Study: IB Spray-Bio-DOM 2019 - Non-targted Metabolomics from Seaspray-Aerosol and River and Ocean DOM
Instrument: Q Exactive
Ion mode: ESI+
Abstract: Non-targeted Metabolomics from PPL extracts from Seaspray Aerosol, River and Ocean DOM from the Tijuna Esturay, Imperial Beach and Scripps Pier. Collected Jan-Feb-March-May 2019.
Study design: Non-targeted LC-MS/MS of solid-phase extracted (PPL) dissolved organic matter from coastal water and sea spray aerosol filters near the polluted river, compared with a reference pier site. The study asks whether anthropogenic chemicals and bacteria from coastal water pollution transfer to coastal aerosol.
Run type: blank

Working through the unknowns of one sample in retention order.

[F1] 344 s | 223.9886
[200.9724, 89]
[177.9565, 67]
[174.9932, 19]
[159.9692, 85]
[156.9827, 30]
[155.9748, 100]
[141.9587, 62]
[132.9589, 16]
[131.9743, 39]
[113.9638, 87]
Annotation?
Likely inorganic or metal-containing ion. Confidence 0.80.

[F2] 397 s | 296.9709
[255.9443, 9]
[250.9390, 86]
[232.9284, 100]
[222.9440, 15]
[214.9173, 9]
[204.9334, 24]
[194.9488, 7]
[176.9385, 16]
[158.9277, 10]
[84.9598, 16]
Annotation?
Likely inorganic or metal-containing ion. Confidence 0.80.

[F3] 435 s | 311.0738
[311.0740, 100] <C12H16NaO8+ precursor>
[281.0638, 12] <C11H14NaO7+>
[266.8197, 2]
[246.9074, 3]
[239.0528, 55] <C9H12NaO6+>
[221.0416, 3] <C9H10NaO5+>
[162.9592, 2]
[123.0415, 3] <C5H8NaO2+>
What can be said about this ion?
Ion C12H16NaO8+, likely [M+Na]+ of C12H16O8; structure open. Confidence 0.78.

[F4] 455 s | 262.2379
[262.2380, 100] <C14H32NO3+ precursor>
[244.2269, 2] <C14H30NO2+>
[214.2167, 36] <C13H28NO+>
[171.0140, 2]
[122.0814, 6] <C4H12NO3+>
[118.0863, 3] <C5H12NO2+>
[90.9768, 16]
[88.0757, 5] <C4H10NO+>
Annotation?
Tentative composition C14H32NO3+. Confidence 0.69.
Structure candidates for C14H32NO3 [M]+, most likely first: 14% CCCCCCCCCC[N+](O)(CCO)CCO (in silico) | 86% not listed

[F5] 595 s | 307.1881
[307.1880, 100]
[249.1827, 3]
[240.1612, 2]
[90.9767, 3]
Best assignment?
Tentative composition C16H28NaO4+. Another ion of the same compound would help confirm this.

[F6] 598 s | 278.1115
[278.1115, 100] <C12H25BrNO+ precursor>
[198.1849, 36] <C12H24NO+>
[181.1587, 29]
[163.1482, 43]
[121.1013, 18] <C9H13+>
[114.0914, 17] <C6H12NO+>
[107.0854, 17] <C8H11+>
[97.1014, 24] <C7H13+>
[83.0857, 44] <C6H11+>
[81.0700, 19] <C6H9+>
Identity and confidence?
Ion C12H25BrNO+, likely [M+H]+ of C12H24BrNO; structure open. Confidence 0.70.
Structure candidates for C12H24BrNO [M+H]+, most likely first: 37% 12-bromododecanamide, NC(=O)CCCCCCCCCCCBr | 63% not listed

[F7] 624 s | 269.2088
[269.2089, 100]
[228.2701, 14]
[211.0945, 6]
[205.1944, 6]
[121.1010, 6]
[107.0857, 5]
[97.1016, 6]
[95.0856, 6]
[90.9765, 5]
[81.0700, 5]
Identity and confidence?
Composition C14H30NaO3+; not identified further. Another ion of the same compound would help confirm this.

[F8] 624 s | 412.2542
[371.1630, 91]
[215.1642, 16] <C12H23O3+>
[203.1643, 12] <C11H23O3+>
[185.1538, 100] <C11H21O2+>
[173.1536, 17] <C10H21O2+>
[155.1431, 95] <C10H19O+>
[123.1169, 29] <C9H15+>
[103.0390, 62] <C4H7O3+>
[99.0806, 11] <C6H11O+>
[83.0857, 11] <C6H11+>
Identity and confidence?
Ion C18H38NO9+, likely [M+NH4]+ of C18H34O9; structure open. Confidence 0.86.

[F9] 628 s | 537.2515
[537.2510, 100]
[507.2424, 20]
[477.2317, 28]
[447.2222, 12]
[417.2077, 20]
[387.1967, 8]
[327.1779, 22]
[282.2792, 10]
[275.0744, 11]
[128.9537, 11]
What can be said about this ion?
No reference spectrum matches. Formula: undetermined. Neutral losses: CH2O to 507.2424, C2H4O2 to 477.2317.

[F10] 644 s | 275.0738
[275.0743, 100] <C9H16NaO8+ precursor>
[245.0637, 31] <C8H14NaO7+>
[234.1469, 3]
[215.0530, 18] <C7H12NaO6+>
[185.0427, 5] <C6H10NaO5+>
[140.0831, 2]
[115.0431, 2]
[103.0392, 7] <C4H7O3+>
[85.1014, 4] <C6H13+>
[80.9480, 4]
Annotation?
Tentative composition C9H16NaO8+. Confidence 0.62.
Structure candidates for C9H16O8 [M+Na]+, most likely first: 28% acetyloxymethoxymethoxymethoxymethoxymethyl acetate, CC(=O)OCOCOCOCOCOC(C)=O | 72% not listed

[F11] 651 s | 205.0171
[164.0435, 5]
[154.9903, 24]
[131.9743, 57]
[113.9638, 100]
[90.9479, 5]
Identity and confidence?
Likely inorganic or metal-containing ion. Confidence 0.80.

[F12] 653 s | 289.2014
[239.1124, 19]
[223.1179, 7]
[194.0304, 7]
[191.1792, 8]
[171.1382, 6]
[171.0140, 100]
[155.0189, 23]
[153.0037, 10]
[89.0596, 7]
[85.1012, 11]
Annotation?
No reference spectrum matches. Formula: undetermined.

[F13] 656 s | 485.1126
[485.1132, 100] <C23H21F3N2NaO3S+ precursor>
[408.0663, 5] <C23H13F3NOS+>
[353.2756, 4]
[305.9752, 4]
[209.0782, 5]
[185.0293, 12] <C6H5F3N2Na+>
[171.0141, 19] <C5H3F3N2Na+>
[161.9761, 4]
[102.0915, 5] <C5H12NO+>
Identity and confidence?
Tentative composition C23H21F3N2NaO3S+. Another ion of the same compound would help confirm this. Confidence 0.89.

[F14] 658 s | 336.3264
[319.3022, 43]
[301.2898, 25] <C22H37+>
[151.0969, 80]
[133.0862, 26]
[109.1014, 31] <C8H13+>
[97.1013, 29] <C7H13+>
[95.0857, 52] <C7H11+>
[89.0599, 100]
[83.0858, 30] <C6H11+>
[81.0702, 48] <C6H9+>
Identity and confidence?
Tentative composition C22H42NO+. Confidence 0.87.

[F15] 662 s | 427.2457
[427.2464, 100] <C24H36NaO5+ precursor>
[315.1202, 7] <C16H20NaO5+>
[301.1421, 7] <C16H22NaO4+>
[267.1210, 5] <C12H20NaO5+>
[223.0949, 3] <C10H16NaO4+>
[209.0785, 3] <C9H14NaO4+>
[189.0164, 4] <C8H6NaO4+>
[167.1051, 7] <C8H16NaO2+>
[123.0417, 5] <C5H8NaO2+>
[109.1014, 4] <C8H13+>
What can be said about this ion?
Tentative composition C24H36NaO5+. Confidence 0.55.

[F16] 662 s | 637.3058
[637.3051, 33] <C33H51O8P2+ precursor>
[581.2437, 100] <C29H43O8P2+>
[525.1807, 52] <C25H35O8P2+>
[469.1175, 16] <C21H27O8P2+>
[393.0869, 25] <C15H23O8P2+>
[337.0240, 47] <C11H15O8P2+>
[239.0471, 7] <C11H12O4P+>
[147.1191, 14]
[83.0509, 8]
What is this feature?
[M+H]+ of C33H50O8P2; best candidate, uncertain: CC(C)(C)c1ccc(OP2(=O)OCC3(CO2)COP(=O)(Oc2ccc(C(C)(C)C)cc2C(C)(C)C)OC3)c(C(C)(C)C)c1. Confidence 0.65.
Structure candidates for C33H50O8P2 [M+H]+, most likely first: 65% CC(C)(C)c1ccc(OP2(=O)OCC3(CO2)COP(=O)(Oc2ccc(C(C)(C)C)cc2C(C)(C)C)OC3)c(C(C)(C)C)c1 | 35% not listed

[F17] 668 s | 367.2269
[367.2274, 100] <C24H31O3+ precursor>
[352.2039, 13] <C23H28O3+•>
[337.1809, 10] <C22H25O3+>
[326.3426, 1]
[311.1646, 6] <C20H23O3+>
[255.1010, 2] <C16H15O3+>
[237.1104, 1]
[91.8709, 1]
[81.0705, 1] <C6H9+>
Identity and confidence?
Composition C24H31O3+; not identified further. This scan alone may not settle the call. Confidence 0.95.

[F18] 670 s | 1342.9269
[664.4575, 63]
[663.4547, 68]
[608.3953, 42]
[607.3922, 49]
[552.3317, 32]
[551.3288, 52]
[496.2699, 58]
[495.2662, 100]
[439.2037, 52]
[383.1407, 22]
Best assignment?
Composition C84H130NO8P2+; not identified further. Another ion of the same compound would help confirm this. Some main peaks are unassigned, so the spectrum may be mixed.

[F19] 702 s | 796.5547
[796.5548, 100] <C42H79NNaO11+ precursor>
[765.9471, 3]
[527.3230, 12] <C28H47O9+>
[462.3558, 60] <C26H49NNaO4+>
[381.2608, 5] <C20H38NaO5+>
[373.6773, 3]
[292.2245, 13] <C16H31NNaO2+>
[211.1304, 6] <C10H20NaO3+>
What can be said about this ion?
[M+Na]+ of C42H79NO11; a weak lead is Rhizoleucinoside, CCCCCCCC(CC(=O)NC(CO)CC(C)C)OC(=O)CC(CCCCCCC)OC(=O)CC(CCCCCCC)OC1OC(C)C(O)C(O)C1O or something close to it. Likely class: Fatty Acyls. Confidence 0.68.
Structure candidates for C42H79NO11 [M+Na]+, most likely first: 68% Rhizoleucinoside, CCCCCCCC(CC(=O)NC(CO)CC(C)C)OC(=O)CC(CCCCCCC)OC(=O)CC(CCCCCCC)OC1OC(C)C(O)C(O)C1O | 32% not listed

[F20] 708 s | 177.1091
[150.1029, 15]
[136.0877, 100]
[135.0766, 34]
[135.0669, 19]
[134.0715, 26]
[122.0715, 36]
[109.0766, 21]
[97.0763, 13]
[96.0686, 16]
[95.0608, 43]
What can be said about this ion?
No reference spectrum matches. Formula: undetermined.

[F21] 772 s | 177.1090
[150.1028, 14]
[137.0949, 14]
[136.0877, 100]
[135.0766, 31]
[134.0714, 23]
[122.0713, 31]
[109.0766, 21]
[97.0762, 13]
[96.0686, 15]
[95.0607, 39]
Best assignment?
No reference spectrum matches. Formula: undetermined.

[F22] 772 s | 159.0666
[159.0667, 100] <C8H7N4+ precursor>
[136.0507, 44]
[132.0557, 18] <C7H6N3+>
[118.0401, 37] <C6H4N3+>
[109.0398, 12]
[105.0447, 3] <C6H5N2+>
[100.0755, 7]
[91.0293, 6] <C5H3N2+>
[87.0556, 3]
[77.0137, 18] <C4HN2+>
What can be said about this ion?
Composition C8H7N4+; not identified further. Confidence 0.94.

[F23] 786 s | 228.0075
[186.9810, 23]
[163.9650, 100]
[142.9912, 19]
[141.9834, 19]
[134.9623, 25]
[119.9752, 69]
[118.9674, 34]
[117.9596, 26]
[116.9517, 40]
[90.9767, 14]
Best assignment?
Likely inorganic or metal-containing ion. Confidence 0.80.

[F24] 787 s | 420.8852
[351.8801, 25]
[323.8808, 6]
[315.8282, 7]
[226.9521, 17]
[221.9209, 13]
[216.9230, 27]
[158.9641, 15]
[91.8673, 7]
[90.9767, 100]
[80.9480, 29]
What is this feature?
Likely inorganic or metal-containing ion. Confidence 0.80.

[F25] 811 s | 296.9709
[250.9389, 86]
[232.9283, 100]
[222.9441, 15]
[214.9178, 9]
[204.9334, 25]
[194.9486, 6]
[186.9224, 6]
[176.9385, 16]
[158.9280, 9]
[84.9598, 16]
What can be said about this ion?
Likely inorganic or metal-containing ion. Confidence 0.80.
